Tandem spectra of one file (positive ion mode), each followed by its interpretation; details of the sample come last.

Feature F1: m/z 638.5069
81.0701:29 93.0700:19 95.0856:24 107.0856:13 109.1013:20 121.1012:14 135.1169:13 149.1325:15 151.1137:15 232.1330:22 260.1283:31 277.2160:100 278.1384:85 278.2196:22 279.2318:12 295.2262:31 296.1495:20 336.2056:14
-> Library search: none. Formula: undetermined. Small ions: 149.1325 C11H17+, 135.1169 C10H15+, 121.1012 C9H13+, 109.1013 C8H13+, 107.0856 C8H11+, 95.0856 C7H11+, 93.0700 C7H9+, 81.0701 C6H9+. Elutes at 5.9 min.

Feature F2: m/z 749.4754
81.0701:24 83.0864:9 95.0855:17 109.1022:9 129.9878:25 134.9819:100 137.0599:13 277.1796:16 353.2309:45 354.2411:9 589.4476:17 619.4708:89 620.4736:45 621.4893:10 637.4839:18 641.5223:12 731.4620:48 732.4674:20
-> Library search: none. Formula: undetermined. Small ions: 109.1022 C8H13+, 95.0855 C7H11+, 83.0864 C6H11+, 81.0701 C6H9+. Elutes at 6.9 min.

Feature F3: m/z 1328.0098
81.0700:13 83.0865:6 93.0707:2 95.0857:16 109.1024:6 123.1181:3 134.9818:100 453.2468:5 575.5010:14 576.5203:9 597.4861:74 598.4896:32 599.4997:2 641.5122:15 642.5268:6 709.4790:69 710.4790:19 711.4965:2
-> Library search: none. Formula: undetermined. Small ions: 95.0857 C7H11+, 83.0865 C6H11+, 81.0700 C6H9+. Elutes at 6.9 min.

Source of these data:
Sample origin: Zea mays
Instrument: Q-Exactive
Preparation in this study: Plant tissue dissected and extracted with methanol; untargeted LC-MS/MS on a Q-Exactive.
Material: corn plant tissue
Treatment: untreated control
Extract: methanol
Title: Corn-Bacillus Interaction V
